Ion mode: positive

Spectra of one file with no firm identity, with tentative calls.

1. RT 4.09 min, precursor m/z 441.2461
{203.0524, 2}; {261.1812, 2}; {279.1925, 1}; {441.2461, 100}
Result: Likely formula C21H38O8 ([M+Na]+, ion C21H38NaO8+).

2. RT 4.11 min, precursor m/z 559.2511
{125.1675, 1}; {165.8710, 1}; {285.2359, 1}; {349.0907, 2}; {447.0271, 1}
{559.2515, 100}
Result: Best ion formula, uncertain: C28H40NaO10+.

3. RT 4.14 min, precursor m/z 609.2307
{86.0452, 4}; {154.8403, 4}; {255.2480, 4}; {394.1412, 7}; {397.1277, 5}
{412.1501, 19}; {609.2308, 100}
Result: Likely formula C31H38O11 ([M+Na]+, ion C31H38NaO11+).
Chance of each structure for C31H38O11 [M+Na]+: 0.22 COc1cc(C(O)C(CO)Oc2c(OC)cc(C3Oc4c(OC)cc(CCCO)cc4C3CO)cc2OC)ccc1O; 0.12 COc1cc(CC2COC(c3cc(OC)c(OC(CO)C(O)c4ccc(O)c(OC)c4)c(OC)c3)C2CO)ccc1O; 0.05 COc1ccc(C(O)C(CO)Oc2c(OC)cc(C3Oc4c(OC)cc(CCCO)cc4C3CO)cc2OC)cc1O; 0.61 other

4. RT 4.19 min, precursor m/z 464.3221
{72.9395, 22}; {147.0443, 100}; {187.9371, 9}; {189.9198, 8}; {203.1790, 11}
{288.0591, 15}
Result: Likely formula C23H42O8 ([M+NH4]+, ion C23H46NO8+). A better scan would help confirm this.

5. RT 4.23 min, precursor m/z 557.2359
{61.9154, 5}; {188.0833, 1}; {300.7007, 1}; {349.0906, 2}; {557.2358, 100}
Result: The ion is C28H38NaO10+. This ion alone may not settle the call.

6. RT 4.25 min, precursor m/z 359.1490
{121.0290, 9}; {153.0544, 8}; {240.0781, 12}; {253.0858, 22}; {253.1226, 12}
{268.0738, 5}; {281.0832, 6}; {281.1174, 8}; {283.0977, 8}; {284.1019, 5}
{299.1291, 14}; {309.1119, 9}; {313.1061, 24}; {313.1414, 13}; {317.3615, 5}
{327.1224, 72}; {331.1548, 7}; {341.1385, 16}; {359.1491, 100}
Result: The ion is C20H23O6+.

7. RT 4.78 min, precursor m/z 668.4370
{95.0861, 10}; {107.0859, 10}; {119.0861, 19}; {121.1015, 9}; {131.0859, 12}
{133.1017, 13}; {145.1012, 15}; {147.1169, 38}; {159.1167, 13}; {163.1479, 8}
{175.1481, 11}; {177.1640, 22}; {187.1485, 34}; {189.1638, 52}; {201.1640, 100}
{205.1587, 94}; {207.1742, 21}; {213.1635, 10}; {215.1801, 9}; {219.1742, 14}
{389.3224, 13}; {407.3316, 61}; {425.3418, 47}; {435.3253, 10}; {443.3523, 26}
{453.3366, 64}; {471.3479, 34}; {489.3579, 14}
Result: Likely formula C36H58O10 ([M+NH4]+, ion C36H62NO10+). Class: Prenol lipids.
Chance of each structure for C36H58O10 [M+NH4]+: 0.12 Pedunculoside, CC1CCC2(C(=O)OC3OC(CO)C(O)C(O)C3O)CCC3(C)C(=CCC4C5(C)CCC(O)C(C)(CO)C5CCC43C)C2C1(C)O; 0.07 CC1(C)CCC2(C(=O)OC3OC(CO)C(O)C(O)C3O)CCC3(C)C(=CCC4C5(C)CC(O)C(O)C(C)(C)C5CCC43C)C2C1O; 0.06 CC1(C)CCC2(C(=O)O)CCC3(C)C(=CCC4C5(C)CC(O)C(OC6OC(CO)C(O)C(O)C6O)C(C)(CO)C5CCC43C)C2C1; 0.75 other

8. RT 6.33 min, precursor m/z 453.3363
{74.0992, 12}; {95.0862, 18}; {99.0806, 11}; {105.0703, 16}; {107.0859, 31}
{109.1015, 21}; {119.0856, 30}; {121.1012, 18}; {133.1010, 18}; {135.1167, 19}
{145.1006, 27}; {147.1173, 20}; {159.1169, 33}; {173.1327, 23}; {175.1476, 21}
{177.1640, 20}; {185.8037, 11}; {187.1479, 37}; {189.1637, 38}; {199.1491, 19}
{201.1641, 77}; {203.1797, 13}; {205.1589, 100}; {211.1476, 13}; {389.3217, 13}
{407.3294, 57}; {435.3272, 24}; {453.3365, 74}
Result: [M+H-H2O]+ of C30H46O4; a weak lead is C=C(C)C1CCC2(C(=O)O)CCC3(C)C(CCC4C5(C)CCC(=O)C(C)(C)C5C(O)CC43C)C12 or something close to it.
Chance of each structure: 0.33 C=C(C)C1CCC2(C(=O)O)CCC3(C)C(CCC4C5(C)CCC(=O)C(C)(C)C5C(O)CC43C)C12 as [M+H-H2O]+; 0.04 CC(C)C1C2CC3(CCC4(C)C(=CCC5C6(C)CCC(=O)C(C)(C)C6CCC54C)C13)C(=O)O2 as [M+H]+; 0.63 other
